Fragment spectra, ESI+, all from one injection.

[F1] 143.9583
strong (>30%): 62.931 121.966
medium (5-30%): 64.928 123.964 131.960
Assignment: Reads as inorganic or metal-containing ion. Estimated probability 0.80. Observed at 12.2 min.

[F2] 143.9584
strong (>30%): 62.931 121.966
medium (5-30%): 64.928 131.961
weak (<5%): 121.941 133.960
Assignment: Reads as inorganic or metal-containing ion. Estimated probability 0.80. Observed at 12.9 min.

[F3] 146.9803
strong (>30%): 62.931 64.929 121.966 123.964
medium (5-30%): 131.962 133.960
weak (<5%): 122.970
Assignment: Reads as inorganic or metal-containing ion. Estimated probability 0.80. Observed at 13.1 min.

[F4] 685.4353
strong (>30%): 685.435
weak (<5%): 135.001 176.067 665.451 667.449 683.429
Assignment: Ion formula probably C42H63NaO4P+. Another ion of the same compound would help confirm this. Observed at 11.8 min.

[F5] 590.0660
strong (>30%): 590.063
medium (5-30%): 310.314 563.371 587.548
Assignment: Reads as inorganic or metal-containing ion. This scan alone may not settle the call. Estimated probability 0.78. Observed at 10.8 min.

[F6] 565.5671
strong (>30%): 282.279 [C18H36NO+] 310.311 [C20H40NO+]
medium (5-30%): 135.004 226.952 281.295 [C18H37N2+] 283.282 299.305 [C18H39N2O+] 300.310 309.327 [C20H41N2+] 311.313 327.336 [C20H43N2O+] 565.568 [C36H73N2O2+ (precursor)]
weak (<5%): 176.066 311.265
Assignment: Tentatively N-[2-(hexadecanoylamino)ethyl]octadecanamide, CCCCCCCCCCCCCCCCCC(=O)NCCNC(=O)CCCCCCCCCCCCCCC or a related isomer (C36H72N2O2, [M+H]+). Class: Fatty Acyls. Estimated probability 0.55. Observed at 13.1 min.
Chance of each structure for C36H72N2O2 [M+H]+: 0.55 N-[2-(hexadecanoylamino)ethyl]octadecanamide, CCCCCCCCCCCCCCCCCC(=O)NCCNC(=O)CCCCCCCCCCCCCCC; 0.45 other

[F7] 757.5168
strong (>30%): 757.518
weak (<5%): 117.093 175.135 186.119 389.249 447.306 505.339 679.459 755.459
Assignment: Ion formula probably C43H75NaO7P+. Another ion of the same compound would help confirm this. Observed at 9.9 min.

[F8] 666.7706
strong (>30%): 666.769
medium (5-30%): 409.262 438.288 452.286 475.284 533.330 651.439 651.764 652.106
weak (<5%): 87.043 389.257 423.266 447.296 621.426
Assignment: Reads as inorganic or metal-containing ion. This scan alone may not settle the call. Estimated probability 0.76. Observed at 11.7 min.

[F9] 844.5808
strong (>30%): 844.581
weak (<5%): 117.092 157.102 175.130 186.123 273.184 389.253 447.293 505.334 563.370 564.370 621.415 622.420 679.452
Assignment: Ion formula probably C47H84NNaO8P+. Another ion of the same compound would help confirm this. Observed at 10.5 min.

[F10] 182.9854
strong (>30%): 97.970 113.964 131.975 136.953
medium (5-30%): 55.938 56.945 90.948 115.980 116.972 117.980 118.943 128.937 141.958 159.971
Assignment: Reads as inorganic or metal-containing ion. Estimated probability 0.80. Observed at 13.4 min.

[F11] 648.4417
strong (>30%): 648.439 [C39H63NNaO3S+ (precursor)]
weak (<5%): 117.093 233.175 389.257 409.265 [C23H39NO3S+•] 417.253 438.790 447.291 481.307 [C29H46NaO2S+] 496.330 505.331 [C31H48NNaOS+•] 563.389 621.412 632.424 [C39H61NaO3S+•]
Assignment: Ion formula probably C39H63NNaO3S+. This scan alone may not settle the call. Estimated probability 0.66. Observed at 11.4 min.

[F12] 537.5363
strong (>30%): 282.280 [C18H36NO+]
medium (5-30%): 281.295 [C18H37N2+] 283.282 299.307 [C18H39N2O+] 300.310 537.536 [C34H69N2O2+ (precursor)]
weak (<5%): 284.286 535.326
Assignment: Tentatively N-[2-(hexadecanoylamino)ethyl]hexadecanamide, CCCCCCCCCCCCCCCC(=O)NCCNC(=O)CCCCCCCCCCCCCCC or a related isomer (C34H68N2O2, [M+H]+). Class: Fatty Acyls. Estimated probability 0.68. Observed at 12.0 min.
Chance of each structure for C34H68N2O2 [M+H]+: 0.68 N-[2-(hexadecanoylamino)ethyl]hexadecanamide, CCCCCCCCCCCCCCCC(=O)NCCNC(=O)CCCCCCCCCCCCCCC; 0.32 other

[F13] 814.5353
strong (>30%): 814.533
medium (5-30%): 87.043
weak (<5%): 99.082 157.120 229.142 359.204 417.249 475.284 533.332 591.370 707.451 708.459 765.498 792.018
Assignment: Composition C47H77NO8P+; not identified further. This scan alone may not settle the call. Observed at 10.6 min.

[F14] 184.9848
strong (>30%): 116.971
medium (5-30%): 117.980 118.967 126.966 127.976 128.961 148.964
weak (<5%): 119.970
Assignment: Reads as inorganic or metal-containing ion. Estimated probability 0.80. Observed at 11.4 min.

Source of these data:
Source given for the study: food metagenome
Acquired on: maXis
Sample: material: food and beverage; extract: ethanol; method: C18 RP-UHPLC, Bruker maXis Impact Q-TOF, positive mode LC-MS/MS
Title: Global Foodomics dataset 3500
